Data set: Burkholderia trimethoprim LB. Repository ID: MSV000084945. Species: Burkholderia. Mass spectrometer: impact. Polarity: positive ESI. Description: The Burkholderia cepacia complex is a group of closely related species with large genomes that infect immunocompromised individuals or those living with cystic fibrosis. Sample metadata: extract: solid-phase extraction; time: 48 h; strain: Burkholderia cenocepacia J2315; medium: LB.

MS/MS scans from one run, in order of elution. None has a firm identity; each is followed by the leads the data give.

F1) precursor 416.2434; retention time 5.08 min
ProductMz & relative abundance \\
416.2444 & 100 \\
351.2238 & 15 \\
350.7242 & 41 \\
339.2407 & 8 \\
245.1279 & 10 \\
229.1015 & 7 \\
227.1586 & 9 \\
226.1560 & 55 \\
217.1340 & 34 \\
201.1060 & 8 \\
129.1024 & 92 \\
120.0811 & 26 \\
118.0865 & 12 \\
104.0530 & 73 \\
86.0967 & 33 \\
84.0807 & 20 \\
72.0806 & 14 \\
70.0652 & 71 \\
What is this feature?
Low-mass fragments fit 129.1024 C6H13N2O+, 118.0865 C5H12NO2+, 86.0967 C5H12N+, 84.0807 C5H10N+, 72.0806 C4H10N+, 70.0652 C4H8N+. Formula: undetermined. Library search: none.

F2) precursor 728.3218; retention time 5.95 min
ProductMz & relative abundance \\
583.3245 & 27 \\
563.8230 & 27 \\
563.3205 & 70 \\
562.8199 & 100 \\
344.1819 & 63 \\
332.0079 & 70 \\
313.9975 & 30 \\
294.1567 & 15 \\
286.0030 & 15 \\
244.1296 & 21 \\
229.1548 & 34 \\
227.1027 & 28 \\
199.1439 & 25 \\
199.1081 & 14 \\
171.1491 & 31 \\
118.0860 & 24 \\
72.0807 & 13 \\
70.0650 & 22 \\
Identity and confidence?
Low-mass fragments fit 118.0860 C5H12NO2+, 72.0807 C4H10N+, 70.0650 C4H8N+. Formula: undetermined. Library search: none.

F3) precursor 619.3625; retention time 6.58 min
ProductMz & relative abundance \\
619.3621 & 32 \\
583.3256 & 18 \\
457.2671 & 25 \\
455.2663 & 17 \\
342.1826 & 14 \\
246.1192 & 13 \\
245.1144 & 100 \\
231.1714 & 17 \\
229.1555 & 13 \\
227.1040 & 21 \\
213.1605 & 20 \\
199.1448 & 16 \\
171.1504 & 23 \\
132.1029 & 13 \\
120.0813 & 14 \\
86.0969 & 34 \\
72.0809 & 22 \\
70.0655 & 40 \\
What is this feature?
Low-mass fragments fit 86.0969 C5H12N+, 72.0809 C4H10N+, 70.0655 C4H8N+. Formula: undetermined. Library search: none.

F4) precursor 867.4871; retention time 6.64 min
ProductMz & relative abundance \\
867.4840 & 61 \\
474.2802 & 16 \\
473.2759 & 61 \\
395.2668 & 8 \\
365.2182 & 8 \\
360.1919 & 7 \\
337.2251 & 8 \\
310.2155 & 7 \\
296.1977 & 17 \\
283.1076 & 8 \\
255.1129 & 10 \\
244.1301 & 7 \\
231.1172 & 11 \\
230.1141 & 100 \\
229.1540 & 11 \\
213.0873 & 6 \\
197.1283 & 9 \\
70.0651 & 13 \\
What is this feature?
Low-mass fragments fit 70.0651 C4H8N+. Formula: undetermined. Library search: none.

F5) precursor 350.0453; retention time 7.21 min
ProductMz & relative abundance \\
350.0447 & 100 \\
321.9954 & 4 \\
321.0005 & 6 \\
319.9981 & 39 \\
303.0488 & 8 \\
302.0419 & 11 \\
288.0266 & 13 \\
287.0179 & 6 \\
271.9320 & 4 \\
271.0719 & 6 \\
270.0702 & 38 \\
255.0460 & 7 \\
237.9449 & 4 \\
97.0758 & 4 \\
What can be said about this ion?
Neutral losses: CH4S to 302.0419. Low-mass fragments fit 97.0758 C5H9N2+. Tentative formulas, best first: C14H12N3O6S+ (score 0.31, explains 79%); C12H17NO7PS+ (score 0.12, explains 67%). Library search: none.

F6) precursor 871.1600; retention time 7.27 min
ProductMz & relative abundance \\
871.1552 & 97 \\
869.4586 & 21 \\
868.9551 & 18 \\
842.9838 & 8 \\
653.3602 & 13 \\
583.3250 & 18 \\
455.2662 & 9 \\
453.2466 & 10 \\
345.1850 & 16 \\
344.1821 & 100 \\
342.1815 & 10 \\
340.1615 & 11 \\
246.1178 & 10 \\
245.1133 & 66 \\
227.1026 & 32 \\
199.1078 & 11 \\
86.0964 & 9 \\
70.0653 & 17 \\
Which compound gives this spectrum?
Low-mass fragments fit 86.0964 C5H12N+, 70.0653 C4H8N+. Formula: undetermined. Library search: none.

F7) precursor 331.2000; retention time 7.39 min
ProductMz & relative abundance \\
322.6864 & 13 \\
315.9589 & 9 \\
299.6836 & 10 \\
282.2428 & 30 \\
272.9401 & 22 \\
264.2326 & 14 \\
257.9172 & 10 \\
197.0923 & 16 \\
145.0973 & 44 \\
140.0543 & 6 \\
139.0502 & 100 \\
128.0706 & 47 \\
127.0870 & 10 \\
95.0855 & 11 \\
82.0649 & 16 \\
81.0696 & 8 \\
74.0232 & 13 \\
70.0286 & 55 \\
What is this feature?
Low-mass fragments fit 145.0973 C6H13N2O2+, 139.0502 C6H7N2O2+, 128.0706 C6H10NO2+, 127.0870 C6H11N2O+, 95.0855 C7H11+, 82.0649 C5H8N+, 81.0696 C6H9+, 74.0232 C2H4NO2+, 70.0286 C3H4NO+. Formula: undetermined. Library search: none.

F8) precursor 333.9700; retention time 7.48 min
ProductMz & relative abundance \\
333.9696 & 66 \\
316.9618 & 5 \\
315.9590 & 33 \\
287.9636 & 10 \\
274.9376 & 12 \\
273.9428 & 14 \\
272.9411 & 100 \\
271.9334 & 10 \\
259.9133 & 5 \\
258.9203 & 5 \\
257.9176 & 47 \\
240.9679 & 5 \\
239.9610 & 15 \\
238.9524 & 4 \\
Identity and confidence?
Likely inorganic or metal-containing ion. Estimated probability 0.80.

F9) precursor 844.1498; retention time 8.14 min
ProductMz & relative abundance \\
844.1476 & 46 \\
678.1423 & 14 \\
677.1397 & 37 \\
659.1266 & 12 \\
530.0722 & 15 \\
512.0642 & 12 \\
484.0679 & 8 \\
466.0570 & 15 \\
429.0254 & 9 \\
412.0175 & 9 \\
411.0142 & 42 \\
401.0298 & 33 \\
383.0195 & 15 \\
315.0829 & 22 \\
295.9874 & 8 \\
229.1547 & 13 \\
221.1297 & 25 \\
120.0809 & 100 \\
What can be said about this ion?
Formula: undetermined. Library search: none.

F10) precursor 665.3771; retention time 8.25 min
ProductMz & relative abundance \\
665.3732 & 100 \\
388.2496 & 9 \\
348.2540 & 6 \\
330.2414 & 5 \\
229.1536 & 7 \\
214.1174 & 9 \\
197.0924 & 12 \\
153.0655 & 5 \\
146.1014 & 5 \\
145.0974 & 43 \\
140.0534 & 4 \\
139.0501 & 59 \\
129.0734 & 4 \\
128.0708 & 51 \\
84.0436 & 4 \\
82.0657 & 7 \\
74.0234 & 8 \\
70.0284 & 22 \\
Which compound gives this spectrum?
Low-mass fragments fit 145.0974 C6H13N2O2+, 139.0501 C6H7N2O2+, 128.0708 C6H10NO2+, 82.0657 C5H8N+, 74.0234 C2H4NO2+, 70.0284 C3H4NO+. Formula: undetermined. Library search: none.

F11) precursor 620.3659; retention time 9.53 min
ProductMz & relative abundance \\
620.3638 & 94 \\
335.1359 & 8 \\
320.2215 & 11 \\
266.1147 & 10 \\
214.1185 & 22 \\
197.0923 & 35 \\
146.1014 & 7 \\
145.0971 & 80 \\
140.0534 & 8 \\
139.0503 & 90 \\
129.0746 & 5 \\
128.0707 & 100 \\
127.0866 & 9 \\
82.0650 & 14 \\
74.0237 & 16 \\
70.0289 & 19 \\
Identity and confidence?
Low-mass fragments fit 145.0971 C6H13N2O2+, 139.0503 C6H7N2O2+, 128.0707 C6H10NO2+, 127.0866 C6H11N2O+, 82.0650 C5H8N+, 74.0237 C2H4NO2+, 70.0289 C3H4NO+. Tentative formulas, best first: C31H50N5O8+ (score 0.12, explains 93%). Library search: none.

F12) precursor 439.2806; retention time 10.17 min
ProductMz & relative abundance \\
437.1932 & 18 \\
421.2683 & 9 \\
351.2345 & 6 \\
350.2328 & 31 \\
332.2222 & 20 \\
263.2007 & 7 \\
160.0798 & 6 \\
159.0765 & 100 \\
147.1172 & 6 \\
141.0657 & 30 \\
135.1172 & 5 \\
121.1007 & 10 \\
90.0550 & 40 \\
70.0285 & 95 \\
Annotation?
Tentative composition C23H39N2O6+. Estimated probability 0.88.
Assigned peaks: 70.0285 C3H4NO+ | 90.0550 C3H8NO2+ | 121.1007 C9H13+ | 135.1172 C10H15+ | 141.0657 C6H9N2O2+ | 147.1172 C11H15+ | 159.0765 C6H11N2O3+ | 263.2007 C17H27O2+ | 332.2222 C20H30NO3+ | 350.2328 C20H32NO4+ | 421.2683 C23H37N2O5+

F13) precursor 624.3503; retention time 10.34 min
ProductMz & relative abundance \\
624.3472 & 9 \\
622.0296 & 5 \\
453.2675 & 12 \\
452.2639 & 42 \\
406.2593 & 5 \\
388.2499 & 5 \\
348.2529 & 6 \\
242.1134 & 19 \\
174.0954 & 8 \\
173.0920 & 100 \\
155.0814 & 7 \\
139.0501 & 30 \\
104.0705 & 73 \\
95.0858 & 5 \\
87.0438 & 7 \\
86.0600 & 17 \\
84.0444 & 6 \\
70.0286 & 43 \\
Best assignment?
Low-mass fragments fit 173.0920 C7H13N2O3+, 155.0814 C7H11N2O2+, 139.0501 C6H7N2O2+, 104.0705 C4H10NO2+, 87.0438 C4H7O2+, 86.0600 C4H8NO+, 84.0444 C4H6NO+, 70.0286 C3H4NO+. Tentative formulas, best first: C31H50N3O10+ (score 0.34, explains 91%). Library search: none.

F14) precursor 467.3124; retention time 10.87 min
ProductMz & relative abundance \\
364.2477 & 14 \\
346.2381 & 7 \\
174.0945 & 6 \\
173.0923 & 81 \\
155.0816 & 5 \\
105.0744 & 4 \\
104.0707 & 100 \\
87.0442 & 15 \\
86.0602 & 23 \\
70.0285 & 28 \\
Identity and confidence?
Tentative formulas, best first: C25H43N2O6+ (score 0.76, explains 90%). Under C25H43N2O6+: fragments: 364.2477 C21H34NO4+, 346.2381 C21H32NO3+, 173.0923 C7H13N2O3+, 155.0816 C7H11N2O2+, 104.0707 C4H10NO2+, 87.0442 C4H7O2+, 86.0602 C4H8NO+, 70.0285 C3H4NO+. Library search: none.

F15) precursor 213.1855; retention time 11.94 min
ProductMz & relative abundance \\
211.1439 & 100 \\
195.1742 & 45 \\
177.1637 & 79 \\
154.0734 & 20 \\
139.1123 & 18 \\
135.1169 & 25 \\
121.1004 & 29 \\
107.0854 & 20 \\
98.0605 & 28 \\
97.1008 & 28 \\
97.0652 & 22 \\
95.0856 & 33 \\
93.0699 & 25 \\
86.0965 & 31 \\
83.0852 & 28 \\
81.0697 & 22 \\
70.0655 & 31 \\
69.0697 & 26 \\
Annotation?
Neutral losses: H2O to 195.1742, 2 H2O to 177.1637. Low-mass fragments fit 139.1123 C9H15O+, 97.1008 C7H13+, 97.0652 C6H9O+, 95.0856 C7H11+, 83.0852 C6H11+, 81.0697 C6H9+, 69.0697 C5H9+. Formula: undetermined. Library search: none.

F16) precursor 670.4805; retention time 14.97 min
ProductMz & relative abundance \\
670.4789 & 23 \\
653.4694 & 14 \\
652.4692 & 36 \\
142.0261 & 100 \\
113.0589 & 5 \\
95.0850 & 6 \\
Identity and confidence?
Neutral losses: H2O to 652.4692. Tentative formulas, best first: C39H64N3O6+ (score 0.65, explains 85%). The first would be C39H63N3O6 as [M+H]+. Under C39H64N3O6+: main product ions: 652.4692 C39H62N3O5+, 113.0589 C6H9O2+, 95.0850 C7H11+. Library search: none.
